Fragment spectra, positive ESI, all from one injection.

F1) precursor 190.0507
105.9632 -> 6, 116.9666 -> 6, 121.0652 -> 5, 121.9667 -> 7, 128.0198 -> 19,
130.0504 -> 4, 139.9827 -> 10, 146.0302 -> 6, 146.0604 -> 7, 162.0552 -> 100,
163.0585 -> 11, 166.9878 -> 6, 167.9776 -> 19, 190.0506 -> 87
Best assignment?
[M+H]+ of C10H7NO3, probably Kynurenic acid, O=C(O)c1cc(=O)c2ccccc2[nH]1. Likely class: Quinolines and derivatives. Observed at 2.7 min.
Annotated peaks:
  m/z 190.0506 C10H8NO3+ precursor
  m/z 162.0552 C9H8NO2+ (loss of CO)
  m/z 146.0604 C9H8NO+ (loss of CO2)
Possible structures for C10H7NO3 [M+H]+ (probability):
  Kynurenic acid, O=C(O)c1cc(=O)c2ccccc2[nH]1 (0.74)
  not listed (0.26)

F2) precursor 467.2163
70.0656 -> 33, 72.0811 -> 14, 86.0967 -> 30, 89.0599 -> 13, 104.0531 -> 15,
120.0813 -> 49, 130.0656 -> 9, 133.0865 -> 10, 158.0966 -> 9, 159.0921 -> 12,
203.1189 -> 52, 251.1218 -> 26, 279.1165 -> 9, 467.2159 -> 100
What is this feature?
[M+Na]+ of C24H32N2O6; best candidate, uncertain: JBIR-94, COc1cc(CCC(=O)NCCCCNC(=O)CCc2ccc(O)c(OC)c2)ccc1O. Another ion of the same compound would help confirm this. Observed at 2.8 min.
Annotated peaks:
  m/z 467.2159 C24H32N2NaO6+ precursor
  m/z 203.1189 C12H15N2O+
  m/z 159.0921 C10H11N2+
  m/z 158.0966 C11H12N+
  m/z 130.0656 C9H8N+
  m/z 120.0813 C8H10N+
  m/z 86.0967 C5H12N+
  m/z 72.0811 C4H10N+
  m/z 70.0656 C4H8N+

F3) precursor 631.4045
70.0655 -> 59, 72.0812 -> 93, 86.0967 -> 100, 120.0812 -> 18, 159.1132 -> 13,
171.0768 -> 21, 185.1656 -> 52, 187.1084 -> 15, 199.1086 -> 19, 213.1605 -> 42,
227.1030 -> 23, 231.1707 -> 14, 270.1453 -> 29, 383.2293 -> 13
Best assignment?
Tentatively CC(C)CC(N)C(=O)NC(C(=O)NC(C(=O)NC(C(=O)NC(CO)C(=O)NC(CC(C)C)C(=O)O)C(C)C)C(C)O)C(C)C or a related isomer (C29H54N6O9, [M+H]+). Observed at 2.6 min.
Annotated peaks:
  m/z 270.1453 C12H20N3O4+
  m/z 231.1707 C11H23N2O3+
  m/z 227.1030 C10H15N2O4+
  m/z 213.1605 C11H21N2O2+
  m/z 199.1086 C9H15N2O3+
  m/z 187.1084 C8H15N2O3+
  m/z 185.1656 C10H21N2O+
  m/z 171.0768 C7H11N2O3+
  m/z 159.1132 C7H15N2O2+
  m/z 120.0812 C8H10N+
  m/z 86.0967 C5H12N+
  m/z 72.0812 C4H10N+
  m/z 70.0655 C4H8N+

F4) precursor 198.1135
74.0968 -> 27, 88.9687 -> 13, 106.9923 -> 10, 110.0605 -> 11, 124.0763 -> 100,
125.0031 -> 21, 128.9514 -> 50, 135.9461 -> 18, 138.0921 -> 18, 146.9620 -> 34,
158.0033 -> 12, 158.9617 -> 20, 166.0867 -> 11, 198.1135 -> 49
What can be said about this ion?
Ion C10H16NO3+, likely [M+H]+ of C10H15NO3; structure open. Observed at 2.5 min.

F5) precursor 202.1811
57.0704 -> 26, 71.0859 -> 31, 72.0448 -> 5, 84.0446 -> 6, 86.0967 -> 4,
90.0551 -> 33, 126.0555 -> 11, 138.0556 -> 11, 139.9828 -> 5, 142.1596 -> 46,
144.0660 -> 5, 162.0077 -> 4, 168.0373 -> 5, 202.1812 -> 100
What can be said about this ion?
Ion C11H24NO2+, likely [M+H]+ of C11H23NO2; structure open. Likely class: Carboxylic acids and derivatives. Observed at 2.7 min.
Annotated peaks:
  m/z 202.1812 C11H24NO2+ precursor
  m/z 142.1596 C9H20N+ (loss of C2H4O2)
  m/z 90.0551 C3H8NO2+ (loss of C8H16)
  m/z 86.0967 C5H12N+ (loss of C6H12O2)
  m/z 84.0446 C4H6NO+ (loss of C7H18O)
  m/z 72.0448 C3H6NO+ (loss of C8H18O)
  m/z 71.0859 C5H11+ (loss of C6H13NO2)
  m/z 57.0704 C4H9+ (loss of C7H15NO2)

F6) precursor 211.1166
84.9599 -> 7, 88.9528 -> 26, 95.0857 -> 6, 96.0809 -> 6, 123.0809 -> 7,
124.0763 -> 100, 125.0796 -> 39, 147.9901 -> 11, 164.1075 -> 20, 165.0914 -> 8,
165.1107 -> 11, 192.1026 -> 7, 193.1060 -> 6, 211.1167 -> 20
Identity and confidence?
Ion C11H16NO3+, likely [M+H]+ of C11H15NO3; structure open. What was isolated is the M+1 isotope of that ion. Observed at 2.6 min.

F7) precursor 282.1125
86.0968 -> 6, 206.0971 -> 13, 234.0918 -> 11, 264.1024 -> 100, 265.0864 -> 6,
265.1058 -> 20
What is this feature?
[M+H]+ of C17H15NO3, probably Noroliveroline, OC1c2ccccc2-c2c3c(cc4c2C1NCC4)OCO3. Observed at 2.6 min.
Annotated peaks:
  m/z 265.0864 C17H13O3+ (loss of NH3)
  m/z 264.1024 C17H14NO2+ (loss of H2O)
  m/z 234.0918 C16H12NO+ (loss of CH4O2)
  m/z 206.0971 C15H12N+ (loss of C2H4O3)
Possible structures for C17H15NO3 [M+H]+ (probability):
  Noroliveroline, OC1c2ccccc2-c2c3c(cc4c2C1NCC4)OCO3 (0.72)
  not listed (0.28)

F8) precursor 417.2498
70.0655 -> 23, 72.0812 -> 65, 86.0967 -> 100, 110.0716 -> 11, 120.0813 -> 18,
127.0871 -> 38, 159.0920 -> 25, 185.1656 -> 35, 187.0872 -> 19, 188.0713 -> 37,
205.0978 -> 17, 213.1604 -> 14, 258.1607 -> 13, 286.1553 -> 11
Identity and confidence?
Tentatively CC(C)CC(NC(=O)C(N)C(C)C)C(=O)NC(Cc1c[nH]c2ccccc12)C(=O)O or a related isomer (C22H32N4O4, [M+H]+). Observed at 2.8 min.
Annotated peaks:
  m/z 286.1553 C16H20N3O2+ (loss of C6H13NO2)
  m/z 258.1607 C15H20N3O+ (loss of C7H13NO3)
  m/z 213.1604 C11H21N2O2+
  m/z 205.0978 C11H13N2O2+
  m/z 188.0713 C11H10NO2+
  m/z 187.0872 C11H11N2O+
  m/z 185.1656 C10H21N2O+
  m/z 159.0920 C10H11N2+
  m/z 127.0871 C6H11N2O+
  m/z 120.0813 C8H10N+
  m/z 110.0716 C5H8N3+
  m/z 86.0967 C5H12N+
  m/z 72.0812 C4H10N+
  m/z 70.0655 C4H8N+
Possible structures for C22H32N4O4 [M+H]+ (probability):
  CC(C)CC(NC(=O)C(N)C(C)C)C(=O)NC(Cc1c[nH]c2ccccc12)C(=O)O (0.14)
  CCC(C)C(NC(=O)C(N)C(C)C)C(=O)NC(Cc1c[nH]c2ccccc12)C(=O)O (0.05)
  not listed (0.81)

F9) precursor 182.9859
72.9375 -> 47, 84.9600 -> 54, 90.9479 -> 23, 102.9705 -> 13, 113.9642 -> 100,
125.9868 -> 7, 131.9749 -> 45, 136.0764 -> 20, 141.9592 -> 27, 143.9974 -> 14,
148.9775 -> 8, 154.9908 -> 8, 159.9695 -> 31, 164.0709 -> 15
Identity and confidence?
Likely inorganic or metal-containing ion. Observed at 2.7 min.

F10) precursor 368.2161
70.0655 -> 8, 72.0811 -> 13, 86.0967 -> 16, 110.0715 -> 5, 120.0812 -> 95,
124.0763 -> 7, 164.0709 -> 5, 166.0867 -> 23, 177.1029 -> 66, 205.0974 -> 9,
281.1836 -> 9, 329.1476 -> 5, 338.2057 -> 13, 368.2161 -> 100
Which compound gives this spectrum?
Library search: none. Formula: undetermined. Losses from the precursor: CH2O to 338.2057. By mass alone: 124.0763 C7H10NO+, 120.0812 C8H10N+, 110.0715 C5H8N3+, 86.0967 C5H12N+, 72.0811 C4H10N+, 70.0655 C4H8N+. Commonly read as 120.0812 (phenylalanine immonium), 86.0967 (leucine or isoleucine immonium), though other structures fit. Observed at 2.7 min.

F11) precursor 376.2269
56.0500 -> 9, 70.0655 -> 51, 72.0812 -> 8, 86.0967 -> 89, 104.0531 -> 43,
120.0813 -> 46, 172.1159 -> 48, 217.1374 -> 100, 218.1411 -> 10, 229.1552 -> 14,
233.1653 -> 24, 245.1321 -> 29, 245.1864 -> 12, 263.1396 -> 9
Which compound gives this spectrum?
Ion C17H34N3O4S+, likely [M+H]+ of C17H33N3O4S; structure open. This scan alone may not settle the call. Observed at 2.6 min.
Annotated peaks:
  m/z 245.1864 C12H25N2O3+ (loss of C5H9NOS)
  m/z 245.1321 C11H21N2O2S+ (loss of C6H13NO2)
  m/z 233.1653 C14H21N2O+ (loss of C3H13NO3S)
  m/z 229.1552 C11H21N2O3+ (loss of C6H13NOS)
  m/z 217.1374 C10H21N2OS+ (loss of C7H13NO3)
  m/z 172.1159 C9H18NS+
  m/z 120.0813 C8H10N+
  m/z 104.0531 C4H10NS+
  m/z 86.0967 C5H12N+
  m/z 72.0812 C4H10N+
  m/z 70.0655 C4H8N+
  m/z 56.0500 C3H6N+

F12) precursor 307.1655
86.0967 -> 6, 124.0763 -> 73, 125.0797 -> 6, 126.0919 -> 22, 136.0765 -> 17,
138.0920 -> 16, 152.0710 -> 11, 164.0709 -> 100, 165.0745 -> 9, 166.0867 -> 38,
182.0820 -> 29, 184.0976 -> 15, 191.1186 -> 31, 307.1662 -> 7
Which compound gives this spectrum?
Tentative composition C16H23N2O4+. This spectrum alone may not be enough to confirm it. Observed at 2.7 min.
Annotated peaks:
  m/z 307.1662 C16H23N2O4+ precursor
  m/z 191.1186 C11H15N2O+ (loss of C5H8O3)
  m/z 184.0976 C9H14NO3+ (loss of C7H9NO)
  m/z 182.0820 C9H12NO3+ (loss of C7H11NO)
  m/z 166.0867 C9H12NO2+ (loss of C7H11NO2)
  m/z 164.0709 C9H10NO2+ (loss of C7H13NO2)
  m/z 152.0710 C8H10NO2+ (loss of C8H13NO2)
  m/z 138.0920 C8H12NO+ (loss of C8H11NO3)
  m/z 136.0765 C8H10NO+ (loss of C8H13NO3)
  m/z 126.0919 C7H12NO+ (loss of C9H11NO3)
  m/z 124.0763 C7H10NO+ (loss of C9H13NO3)
  m/z 86.0967 C5H12N+

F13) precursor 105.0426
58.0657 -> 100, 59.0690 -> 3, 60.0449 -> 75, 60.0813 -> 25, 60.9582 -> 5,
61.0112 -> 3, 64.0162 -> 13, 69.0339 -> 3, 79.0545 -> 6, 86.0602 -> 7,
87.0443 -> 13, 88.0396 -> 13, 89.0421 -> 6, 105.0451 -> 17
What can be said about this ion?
Composition C4H6N2Na+; not identified further. Another ion of the same compound would help confirm this. Some main peaks are unassigned, so the spectrum may be mixed. Observed at 2.6 min.

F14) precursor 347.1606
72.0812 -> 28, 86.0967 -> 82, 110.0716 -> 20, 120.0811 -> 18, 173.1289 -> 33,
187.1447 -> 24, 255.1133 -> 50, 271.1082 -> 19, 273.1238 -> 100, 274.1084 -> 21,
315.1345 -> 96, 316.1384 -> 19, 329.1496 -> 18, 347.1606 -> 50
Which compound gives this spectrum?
Tentative composition C18H23N2O5+. This spectrum alone may not be enough to confirm it. Observed at 2.4 min.
Annotated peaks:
  m/z 347.1606 C18H23N2O5+ precursor
  m/z 329.1496 C18H21N2O4+ (loss of H2O)
  m/z 315.1345 C17H19N2O4+ (loss of CH4O)
  m/z 274.1084 C15H16NO4+ (loss of C3H7NO)
  m/z 273.1238 C15H17N2O3+ (loss of C3H6O2)
  m/z 271.1082 C15H15N2O3+ (loss of C3H8O2)
  m/z 255.1133 C15H15N2O2+ (loss of C3H8O3)
  m/z 173.1289 C8H17N2O2+ (loss of C10H6O3)
  m/z 120.0811 C8H10N+
  m/z 86.0967 C5H12N+
  m/z 72.0812 C4H10N+

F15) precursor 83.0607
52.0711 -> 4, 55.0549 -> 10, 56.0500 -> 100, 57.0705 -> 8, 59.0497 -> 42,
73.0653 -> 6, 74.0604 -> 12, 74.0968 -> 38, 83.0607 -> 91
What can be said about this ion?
[M+H]+ of C4H6N2; best candidate, uncertain: Fomepizole, Cc1cn[nH]c1. Likely class: Azoles. Observed at 2.6 min.
Annotated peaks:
  m/z 83.0607 C4H7N2+ precursor
  m/z 56.0500 C3H6N+ (loss of HCN)
Possible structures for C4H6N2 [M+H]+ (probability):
  Fomepizole, Cc1cn[nH]c1 (0.63)
  4-methylimidazole, Cc1cnc[nH]1 (0.06)
  not listed (0.31)

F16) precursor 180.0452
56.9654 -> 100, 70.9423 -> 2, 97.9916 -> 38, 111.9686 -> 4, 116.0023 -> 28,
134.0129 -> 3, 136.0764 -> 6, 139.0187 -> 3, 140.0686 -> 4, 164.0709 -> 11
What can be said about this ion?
Reads as calcium adduct ion (CaC6H10N3O+). Observed at 2.4 min.

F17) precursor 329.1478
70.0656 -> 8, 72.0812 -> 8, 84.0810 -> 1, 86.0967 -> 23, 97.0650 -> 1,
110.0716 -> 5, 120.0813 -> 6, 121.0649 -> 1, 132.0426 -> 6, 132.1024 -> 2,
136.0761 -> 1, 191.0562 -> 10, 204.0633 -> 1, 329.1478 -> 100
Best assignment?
Tentative composition C16H22N2NaO4+. Observed at 2.5 min.
Annotated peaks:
  m/z 329.1478 C16H22N2NaO4+ precursor
  m/z 204.0633 C9H11NNaO3+ (loss of C7H11NO)
  m/z 191.0562 C8H10NNaO3+•
  m/z 136.0761 C8H10NO+ (loss of C8H12NNaO3)
  m/z 132.1024 C6H14NO2+ (loss of C10H8NNaO2)
  m/z 132.0426 C6H7NNaO+ (loss of C10H15NO3)
  m/z 121.0649 C8H9O+
  m/z 120.0813 C8H10N+
  m/z 97.0650 C6H9O+
  m/z 86.0967 C5H12N+
  m/z 84.0810 C5H10N+
  m/z 72.0812 C4H10N+
  m/z 70.0656 C4H8N+

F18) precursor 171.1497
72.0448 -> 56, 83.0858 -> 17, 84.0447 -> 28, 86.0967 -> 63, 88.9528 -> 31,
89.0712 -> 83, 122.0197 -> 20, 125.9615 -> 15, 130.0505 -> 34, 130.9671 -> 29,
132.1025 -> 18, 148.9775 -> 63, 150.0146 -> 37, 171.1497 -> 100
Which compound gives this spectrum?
Tentative composition C9H19N2O+. This scan alone may not settle the call. Observed at 2.4 min.

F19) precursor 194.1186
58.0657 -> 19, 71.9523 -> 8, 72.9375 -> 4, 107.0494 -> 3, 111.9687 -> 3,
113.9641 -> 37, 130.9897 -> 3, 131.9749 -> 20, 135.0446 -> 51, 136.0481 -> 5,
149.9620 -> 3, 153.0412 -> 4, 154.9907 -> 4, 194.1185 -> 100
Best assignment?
Ion C11H16NO2+, likely [M+H]+ of C11H15NO2; structure open. Observed at 2.6 min.
Annotated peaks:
  m/z 194.1185 C11H16NO2+ precursor
  m/z 135.0446 C8H7O2+ (loss of C3H9N)
  m/z 107.0494 C7H7O+ (loss of C4H9NO)
  m/z 58.0657 C3H8N+ (loss of C8H8O2)

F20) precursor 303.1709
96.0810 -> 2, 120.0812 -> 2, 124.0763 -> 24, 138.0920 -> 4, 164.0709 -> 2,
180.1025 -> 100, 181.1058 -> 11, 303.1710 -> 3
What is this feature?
Tentative composition C17H23N2O3+. Observed at 2.6 min.
Annotated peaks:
  m/z 303.1710 C17H23N2O3+ precursor
  m/z 180.1025 C10H14NO2+ (loss of C7H9NO)
  m/z 138.0920 C8H12NO+ (loss of C9H11NO2)
  m/z 124.0763 C7H10NO+ (loss of C10H13NO2)

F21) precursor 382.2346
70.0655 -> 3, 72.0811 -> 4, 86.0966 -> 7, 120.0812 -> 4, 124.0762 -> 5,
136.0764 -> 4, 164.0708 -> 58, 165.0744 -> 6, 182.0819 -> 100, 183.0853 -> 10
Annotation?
Tentative composition C19H32N3O5+. Another ion of the same compound would help confirm this. Observed at 2.6 min.
Annotated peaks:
  m/z 182.0819 C9H12NO3+
  m/z 164.0708 C9H10NO2+
  m/z 124.0762 C7H10NO+
  m/z 120.0812 C8H10N+
  m/z 86.0966 C5H12N+
  m/z 72.0811 C4H10N+

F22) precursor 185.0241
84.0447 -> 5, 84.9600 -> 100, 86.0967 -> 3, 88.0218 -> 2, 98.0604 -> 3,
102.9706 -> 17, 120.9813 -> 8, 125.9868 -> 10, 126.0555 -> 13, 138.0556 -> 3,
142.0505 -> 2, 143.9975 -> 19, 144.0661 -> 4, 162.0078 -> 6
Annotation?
Reads as calcium adduct ion (CaC5H9N2O3+). Observed at 2.5 min.

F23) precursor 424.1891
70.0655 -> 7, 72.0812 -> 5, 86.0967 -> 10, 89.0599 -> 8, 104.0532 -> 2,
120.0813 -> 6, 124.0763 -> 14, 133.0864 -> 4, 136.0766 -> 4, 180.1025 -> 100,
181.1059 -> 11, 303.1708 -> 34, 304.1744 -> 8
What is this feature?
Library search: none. Formula: undetermined. By mass alone: 124.0763 C7H10NO+, 120.0813 C8H10N+, 89.0599 C4H9O2+, 86.0967 C5H12N+, 70.0655 C4H8N+. Observed at 2.7 min.

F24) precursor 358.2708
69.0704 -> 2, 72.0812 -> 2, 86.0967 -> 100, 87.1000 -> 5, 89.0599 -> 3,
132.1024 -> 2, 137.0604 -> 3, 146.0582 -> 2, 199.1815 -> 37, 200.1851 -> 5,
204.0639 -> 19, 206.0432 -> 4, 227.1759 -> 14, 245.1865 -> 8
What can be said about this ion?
Ion C18H36N3O4+, likely [M+H]+ of C18H35N3O4; structure open. Observed at 2.6 min.
Annotated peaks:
  m/z 245.1865 C12H25N2O3+ (loss of C6H11NO)
  m/z 227.1759 C12H23N2O2+ (loss of C6H13NO2)
  m/z 199.1815 C11H23N2O+ (loss of C7H13NO3)
  m/z 86.0967 C5H12N+
Possible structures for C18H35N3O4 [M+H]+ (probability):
  Leu-leu-leu, CC(C)CC(N)C(=O)NC(CC(C)C)C(=O)NC(CC(C)C)C(=O)O (0.15)
  Ile-Ile-Ile, CCC(C)C(N)C(=O)NC(C(=O)NC(C(=O)O)C(C)CC)C(C)CC (0.04)
  not listed (0.81)

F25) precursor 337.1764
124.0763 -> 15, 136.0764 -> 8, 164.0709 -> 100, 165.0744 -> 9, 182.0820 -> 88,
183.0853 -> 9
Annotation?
Tentative composition C17H25N2O5+. Another ion of the same compound would help confirm this. Observed at 2.8 min.
Annotated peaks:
  m/z 182.0820 C9H12NO3+ (loss of C8H13NO2)
  m/z 164.0709 C9H10NO2+ (loss of C8H15NO3)
  m/z 136.0764 C8H10NO+
  m/z 124.0763 C7H10NO+

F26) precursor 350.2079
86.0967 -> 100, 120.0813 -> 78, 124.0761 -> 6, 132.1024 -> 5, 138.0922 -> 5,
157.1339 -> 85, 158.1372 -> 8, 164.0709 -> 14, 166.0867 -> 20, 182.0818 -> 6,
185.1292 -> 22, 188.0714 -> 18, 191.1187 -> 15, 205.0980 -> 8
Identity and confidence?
Tentatively Ala-Leu-Phe, CC(C)CC(NC(=O)C(C)N)C(=O)NC(Cc1ccccc1)C(=O)O or a related isomer (C18H27N3O4, [M+H]+). Likely class: Polypeptides. Observed at 2.5 min.
Annotated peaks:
  m/z 205.0980 C11H13N2O2+ (loss of C7H15NO2)
  m/z 191.1187 C11H15N2O+ (loss of C7H13NO3)
  m/z 188.0714 C11H10NO2+ (loss of C7H18N2O2)
  m/z 185.1292 C9H17N2O2+ (loss of C9H11NO2)
  m/z 182.0818 C9H12NO3+ (loss of C9H16N2O)
  m/z 166.0867 C9H12NO2+ (loss of C9H16N2O2)
  m/z 164.0709 C9H10NO2+ (loss of C9H18N2O2)
  m/z 157.1339 C8H17N2O+ (loss of C10H11NO3)
  m/z 138.0922 C8H12NO+
  m/z 132.1024 C6H14NO2+
  m/z 124.0761 C7H10NO+
  m/z 120.0813 C8H10N+
  m/z 86.0967 C5H12N+
Possible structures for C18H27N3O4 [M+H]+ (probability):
  Ala-Leu-Phe, CC(C)CC(NC(=O)C(C)N)C(=O)NC(Cc1ccccc1)C(=O)O (0.40)
  Ala-Ile-Phe, CCC(C)C(NC(=O)C(C)N)C(=O)NC(Cc1ccccc1)C(=O)O (0.04)
  Ala-Phe-Leu, CC(C)CC(NC(=O)C(Cc1ccccc1)NC(=O)C(C)N)C(=O)O (0.03)
  not listed (0.53)

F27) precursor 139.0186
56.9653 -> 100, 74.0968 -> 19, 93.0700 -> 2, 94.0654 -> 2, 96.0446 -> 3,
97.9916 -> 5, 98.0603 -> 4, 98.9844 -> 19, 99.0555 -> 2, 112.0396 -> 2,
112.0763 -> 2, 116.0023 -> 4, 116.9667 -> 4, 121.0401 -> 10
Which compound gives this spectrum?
Likely inorganic or metal-containing ion. This scan alone may not settle the call. Observed at 2.6 min.

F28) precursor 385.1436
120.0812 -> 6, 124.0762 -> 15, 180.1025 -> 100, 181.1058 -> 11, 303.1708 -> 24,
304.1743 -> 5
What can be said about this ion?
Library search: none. Tentative formulas, best first: C17H25N2O6S+ (score 0.73, explains 93%). If right, neutral C17H24N2O6S, [M+H]+. Assuming C17H25N2O6S+: assigned ions: 303.1708 C17H23N2O3+, 180.1025 C10H14NO2+, 124.0762 C7H10NO+, 120.0812 C8H10N+. Observed at 2.6 min.

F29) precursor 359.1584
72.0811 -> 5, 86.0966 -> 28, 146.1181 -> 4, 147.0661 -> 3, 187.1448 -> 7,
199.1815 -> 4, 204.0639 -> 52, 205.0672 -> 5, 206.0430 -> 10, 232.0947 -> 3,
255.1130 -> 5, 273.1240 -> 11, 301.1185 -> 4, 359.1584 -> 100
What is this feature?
Likely metal adduct ion. Observed at 2.8 min.

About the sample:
Source: Mus musculus
Mass spectrometer: Q-Exactive
Preparation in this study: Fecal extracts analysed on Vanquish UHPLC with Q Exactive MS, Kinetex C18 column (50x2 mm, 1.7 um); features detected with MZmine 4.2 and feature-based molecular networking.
Genotype: Apoe knockout
Material: feces
Title: ApoEKO IHC mousegut
Accession: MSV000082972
